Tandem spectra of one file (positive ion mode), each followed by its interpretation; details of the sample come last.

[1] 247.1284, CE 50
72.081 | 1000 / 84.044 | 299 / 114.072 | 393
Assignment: [M+H]+ of C10H18N2O5; probably Val-Glu, CC(C)C(N)C(=O)NC(CCC(=O)O)C(=O)O or a near isomer. Retention 9.7 min.
Fragment ions: 72.081 C4H10N+; 84.044 C4H6NO+
Structure candidates for C10H18N2O5 [M+H]+, most likely first: 42% Val-Glu, CC(C)C(N)C(=O)NC(CCC(=O)O)C(=O)O; 18% gamma-glutamylvaline, CC(C)C(NC(=O)CCC(N)C(=O)O)C(=O)O; 8% 2-amino-5-[[(1S)-1-carboxybutyl]amino]-5-oxopentanoic acid, CCCC(NC(=O)CCC(N)C(=O)O)C(=O)O; 32% something else

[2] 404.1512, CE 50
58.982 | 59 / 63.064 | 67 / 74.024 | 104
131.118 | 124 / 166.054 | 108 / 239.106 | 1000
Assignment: Fragments with one fitting formula: 131.118 C6H15N2O+, 74.024 C2H4NO2+. Ranked ion formulas (unconfirmed): C23H23N3O2P+, score 0.16. Retention 9.7 min.

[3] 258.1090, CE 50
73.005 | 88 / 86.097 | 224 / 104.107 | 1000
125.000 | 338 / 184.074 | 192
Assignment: Fragments with one fitting formula: 104.107 C5H14NO+, 86.097 C5H12N+. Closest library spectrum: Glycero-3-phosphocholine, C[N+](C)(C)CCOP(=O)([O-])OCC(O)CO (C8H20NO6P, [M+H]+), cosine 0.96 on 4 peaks; too weak to name it. Retention 9.7 min.

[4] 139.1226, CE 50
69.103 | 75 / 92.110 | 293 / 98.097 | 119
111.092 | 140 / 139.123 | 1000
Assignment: Tentative composition C8H15N2+. Retention 9.7 min.

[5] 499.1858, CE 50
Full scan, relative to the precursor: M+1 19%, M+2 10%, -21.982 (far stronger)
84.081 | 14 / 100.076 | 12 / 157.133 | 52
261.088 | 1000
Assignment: Tentative composition C16H36N4NaO8S2+. Retention 9.7 min.
Fragment ions: 157.133 C8H17N2O+

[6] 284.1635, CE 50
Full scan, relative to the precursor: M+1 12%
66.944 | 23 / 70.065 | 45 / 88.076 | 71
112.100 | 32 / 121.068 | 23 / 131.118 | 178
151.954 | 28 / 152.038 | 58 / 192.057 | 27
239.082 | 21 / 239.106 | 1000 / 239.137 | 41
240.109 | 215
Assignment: Losses from the precursor: C2H7N to 239.106. Fragments with one fitting formula: 131.118 C6H15N2O+, 88.076 C4H10NO+. Ranked ion formulas (unconfirmed): C10H26N3O4S+, score 0.40; C18H22NO2+, score 0.34. Retention 9.7 min.

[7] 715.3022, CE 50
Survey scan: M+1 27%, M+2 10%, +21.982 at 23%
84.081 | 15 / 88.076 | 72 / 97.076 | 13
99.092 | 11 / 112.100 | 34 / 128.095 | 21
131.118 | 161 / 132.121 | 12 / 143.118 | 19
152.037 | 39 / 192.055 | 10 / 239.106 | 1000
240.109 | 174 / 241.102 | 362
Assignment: Fragments with one fitting formula: 131.118 C6H15N2O+, 88.076 C4H10NO+. Retention 9.7 min.

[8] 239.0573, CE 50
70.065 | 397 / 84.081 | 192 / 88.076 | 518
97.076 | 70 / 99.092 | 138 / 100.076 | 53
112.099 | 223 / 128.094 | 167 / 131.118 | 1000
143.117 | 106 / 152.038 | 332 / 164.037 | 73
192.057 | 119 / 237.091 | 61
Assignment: Fragments with one fitting formula: 100.076 C5H10NO+, 97.076 C5H9N2+, 84.081 C5H10N+, 70.065 C4H8N+. The spectrum may be mixed. Retention 9.7 min.

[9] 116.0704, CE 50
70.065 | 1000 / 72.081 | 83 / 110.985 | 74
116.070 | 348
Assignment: Ion C5H10NO2+, likely [M+H]+ of C5H9NO2; structure open. Retention 9.7 min.
Fragment ions: 70.065 C4H8N+ loss of CH2O2; 72.081 C4H10N+ loss of CO2; 116.070 C5H10NO2+ precursor
Structure candidates for C5H9NO2 [M+H]+, most likely first: 37% Proline, O=C(O)C1CCCN1; 4% Allylglycine, C=CCC(N)C(=O)O; 59% something else

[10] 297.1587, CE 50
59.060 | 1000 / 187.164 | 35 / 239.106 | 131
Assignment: Tentative composition C18H21N2O2+. A better scan would help confirm this. Retention 9.7 min.
Fragment ions: 59.060 C2H7N2+; 239.106 C16H15O2+ loss of C2H6N2

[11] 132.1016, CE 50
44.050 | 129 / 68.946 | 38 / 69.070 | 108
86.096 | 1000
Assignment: [M+H]+ of C6H13NO2; probably Leucine, CC(C)CC(N)C(=O)O or a near isomer. Class: Carboxylic acids and derivatives. The spectrum may be mixed. Retention 9.7 min.
Fragment ions: 44.050 C2H6N+ loss of C4H8O2; 69.070 C5H9+ loss of CH5NO2; 86.096 C5H12N+ loss of CH2O2
Structure candidates for C6H13NO2 [M+H]+, most likely first: 82% Leucine, CC(C)CC(N)C(=O)O; 18% something else

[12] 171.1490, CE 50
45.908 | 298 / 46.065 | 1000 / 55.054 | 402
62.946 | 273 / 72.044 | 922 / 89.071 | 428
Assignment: [M+H]+ of C9H18N2O, probably 3-Cyclohexyl-1,1-dimethylurea, CN(C)C(=O)NC1CCCCC1. Class: Organic carbonic acids and derivatives. Retention 9.7 min.
Fragment ions: 46.065 C2H8N+; 55.054 C4H7+; 72.044 C3H6NO+ loss of C6H13N; 89.071 C3H9N2O+ loss of C6H10
Structure candidates for C9H18N2O [M+H]+, most likely first: 90% 3-Cyclohexyl-1,1-dimethylurea, CN(C)C(=O)NC1CCCCC1; 10% something else

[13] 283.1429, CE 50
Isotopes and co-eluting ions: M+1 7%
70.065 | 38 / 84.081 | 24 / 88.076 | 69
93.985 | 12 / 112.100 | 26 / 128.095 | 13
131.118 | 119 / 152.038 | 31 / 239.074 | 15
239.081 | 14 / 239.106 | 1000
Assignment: Fragments with one fitting formula: 131.118 C6H15N2O+, 88.076 C4H10NO+. Ranked ion formulas (unconfirmed): C17H19N2O2+, score 0.45. Retention 9.7 min.

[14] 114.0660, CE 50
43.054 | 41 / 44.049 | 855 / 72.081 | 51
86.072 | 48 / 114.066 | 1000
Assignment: [M+H]+ of C4H7N3O, probably Creatinine, CN1CC(=O)NC1=N. Retention 9.7 min.
Fragment ions: 43.054 C3H7+ loss of CHN3O; 44.049 C2H6N+ loss of C2H2N2O; 86.072 C3H8N3+ loss of CO; 114.066 C4H8N3O+ precursor
Structure candidates for C4H7N3O [M+H]+, most likely first: 86% Creatinine, CN1CC(=O)NC1=N; 14% something else

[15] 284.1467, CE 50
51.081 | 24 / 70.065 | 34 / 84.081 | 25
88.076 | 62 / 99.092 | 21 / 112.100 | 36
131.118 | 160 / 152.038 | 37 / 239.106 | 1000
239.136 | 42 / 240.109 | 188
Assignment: Fragments with one fitting formula: 131.118 C6H15N2O+, 88.076 C4H10NO+. The spectrum may be mixed. Retention 9.7 min.

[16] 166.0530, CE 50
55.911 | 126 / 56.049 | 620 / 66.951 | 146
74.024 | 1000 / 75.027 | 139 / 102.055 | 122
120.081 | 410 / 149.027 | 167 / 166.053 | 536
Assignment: [M+H]+ of C5H11NO3S, probably Methionine sulfoxide, C[S+]([O-])CCC(N)C(=O)O. Retention 9.7 min.
Fragment ions: 56.049 C3H6N+; 74.024 C2H4NO2+ loss of C3H8OS; 102.055 C4H8NO2+ from *CCC(N)C(=O)O; 149.027 C5H9O3S+ loss of NH3; 166.053 C5H12NO3S+ precursor
Structure candidates for C5H11NO3S [M+H]+, most likely first: 86% Methionine sulfoxide, C[S+]([O-])CCC(N)C(=O)O; 14% something else

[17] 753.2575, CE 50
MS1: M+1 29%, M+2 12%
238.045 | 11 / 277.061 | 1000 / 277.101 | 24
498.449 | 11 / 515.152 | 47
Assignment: Ranked ion formulas (unconfirmed): C29H46N4O17P+, score 0.14; C34H42N4NaO14+, score 0.12. Retention 9.7 min.

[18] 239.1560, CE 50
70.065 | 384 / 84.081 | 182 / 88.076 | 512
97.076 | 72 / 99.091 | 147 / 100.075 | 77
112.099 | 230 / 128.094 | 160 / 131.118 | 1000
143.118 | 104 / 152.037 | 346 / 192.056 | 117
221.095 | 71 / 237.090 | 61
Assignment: Fragments with one fitting formula: 99.091 C5H11N2+, 97.076 C5H9N2+, 84.081 C5H10N+, 70.065 C4H8N+. The spectrum may be mixed. Retention 9.7 min.

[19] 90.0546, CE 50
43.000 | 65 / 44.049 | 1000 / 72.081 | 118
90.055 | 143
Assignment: Ion C3H8NO2+, likely [M+H]+ of C3H7NO2; structure open. Retention 9.8 min.
Fragment ions: 44.049 C2H6N+ loss of CH2O2; 90.055 C3H8NO2+ precursor
Structure candidates for C3H7NO2 [M+H]+, most likely first: 14% Alanine, CC(N)C(=O)O; 86% something else

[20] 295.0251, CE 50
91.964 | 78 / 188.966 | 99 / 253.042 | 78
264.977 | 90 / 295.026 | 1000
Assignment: Likely inorganic or metal-containing ion. Retention 9.8 min.

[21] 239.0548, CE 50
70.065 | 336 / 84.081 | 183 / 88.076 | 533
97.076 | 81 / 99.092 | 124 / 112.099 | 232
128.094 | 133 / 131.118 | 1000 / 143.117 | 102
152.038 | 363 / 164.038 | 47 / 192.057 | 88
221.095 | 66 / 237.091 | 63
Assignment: Fragments with one fitting formula: 88.076 C4H10NO+. The spectrum may be mixed. Retention 9.8 min.

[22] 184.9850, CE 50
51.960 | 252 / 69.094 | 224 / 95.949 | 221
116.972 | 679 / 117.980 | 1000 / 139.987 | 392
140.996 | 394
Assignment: Likely inorganic or metal-containing ion. Retention 9.8 min.

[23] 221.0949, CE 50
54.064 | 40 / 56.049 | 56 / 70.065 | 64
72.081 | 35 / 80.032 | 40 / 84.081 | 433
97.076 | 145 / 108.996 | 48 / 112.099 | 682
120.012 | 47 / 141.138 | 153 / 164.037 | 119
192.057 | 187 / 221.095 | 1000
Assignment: [M+H-H2O]+ of C8H18N2O4S; best candidate, uncertain: 4-(2-Hydroxyethyl)-1-piperazineethanesulfonic acid, O=S(=O)(O)CCN1CCN(CCO)CC1. Retention 9.8 min.
Fragment ions: 56.049 C3H6N+; 70.065 C4H8N+; 72.081 C4H10N+; 84.081 C5H10N+; 97.076 C5H9N2+; 108.996 C2H5O3S+; 120.012 C3H6NO2S+; 141.138 C8H17N2+ loss of SO3; 164.037 C5H10NO3S+ loss of C3H7N; 221.095 C8H17N2O3S+ precursor
Structure candidates, most likely first: 66% 4-(2-Hydroxyethyl)-1-piperazineethanesulfonic acid, O=S(=O)(O)CCN1CCN(CCO)CC1 as [M+H-H2O]+; 3% C=CN1CCN(CCS(=O)(=O)O)CC1 as [M+H]+ (in silico); 31% something else

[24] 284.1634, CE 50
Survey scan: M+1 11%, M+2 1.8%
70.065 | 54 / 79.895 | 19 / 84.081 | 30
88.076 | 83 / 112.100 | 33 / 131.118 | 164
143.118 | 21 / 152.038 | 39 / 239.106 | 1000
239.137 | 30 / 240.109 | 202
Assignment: Losses from the precursor: C2H7N to 239.106. Ranked ion formulas (unconfirmed): C10H26N3O4S+, score 0.69; C18H22NO2+, score 0.31. Top candidate: [M+H]+ of C10H25N3O4S. Assuming C10H26N3O4S+: fragment formulas: 239.106 C8H19N2O4S+, 131.118 C6H15N2O+, 88.076 C4H10NO+, 70.065 C4H8N+. Retention 9.8 min.

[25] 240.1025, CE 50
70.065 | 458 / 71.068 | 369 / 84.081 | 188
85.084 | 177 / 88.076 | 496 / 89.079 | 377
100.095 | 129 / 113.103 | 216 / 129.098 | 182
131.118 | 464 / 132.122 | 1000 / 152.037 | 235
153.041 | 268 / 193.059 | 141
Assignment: Fragments with one fitting formula: 131.118 C6H15N2O+, 88.076 C4H10NO+, 84.081 C5H10N+, 70.065 C4H8N+. The spectrum may be mixed. Retention 9.8 min.

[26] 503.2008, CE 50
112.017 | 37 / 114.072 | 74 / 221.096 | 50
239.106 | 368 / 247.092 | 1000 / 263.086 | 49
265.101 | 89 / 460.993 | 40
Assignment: Ranked ion formulas (unconfirmed): C25H31N2O9+, score 0.22. Retention 9.8 min.

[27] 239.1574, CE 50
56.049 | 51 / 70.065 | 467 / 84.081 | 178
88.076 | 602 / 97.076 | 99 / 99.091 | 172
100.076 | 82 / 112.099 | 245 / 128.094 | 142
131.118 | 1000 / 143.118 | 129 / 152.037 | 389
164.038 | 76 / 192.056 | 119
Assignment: Fragments with one fitting formula: 99.091 C5H11N2+, 97.076 C5H9N2+, 84.081 C5H10N+, 70.065 C4H8N+, 56.049 C3H6N+. The spectrum may be mixed. Retention 9.8 min.

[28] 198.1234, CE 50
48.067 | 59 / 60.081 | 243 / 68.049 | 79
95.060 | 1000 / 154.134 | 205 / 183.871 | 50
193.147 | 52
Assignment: [M+H]+ of C9H15N3O2, probably Hercynine, C[N+](C)(C)C(Cc1cnc[nH]1)C(=O)[O-]. Retention 9.8 min.
Fragment ions: 60.081 C3H10N+ protonated trimethylamine; 68.049 C4H6N+; 95.060 C5H7N2+; 154.134 C8H16N3+ loss of CO2
Structure candidates for C9H15N3O2 [M+H]+, most likely first: 70% Hercynine, C[N+](C)(C)C(Cc1cnc[nH]1)C(=O)[O-]; 30% something else

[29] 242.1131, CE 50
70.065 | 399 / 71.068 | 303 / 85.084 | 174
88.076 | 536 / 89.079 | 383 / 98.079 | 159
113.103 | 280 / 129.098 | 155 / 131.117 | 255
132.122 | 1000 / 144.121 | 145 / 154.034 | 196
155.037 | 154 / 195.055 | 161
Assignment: Fragments with one fitting formula: 88.076 C4H10NO+, 70.065 C4H8N+. The spectrum may be mixed. Retention 9.8 min.

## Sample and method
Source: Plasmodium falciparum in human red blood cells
MS platform: Thermo Orbitrap Exploris 240
Time: 12 h
Health: infected
Material: red blood cells
Strain: PfD7-GFP
Dose: 41 µM
Sample: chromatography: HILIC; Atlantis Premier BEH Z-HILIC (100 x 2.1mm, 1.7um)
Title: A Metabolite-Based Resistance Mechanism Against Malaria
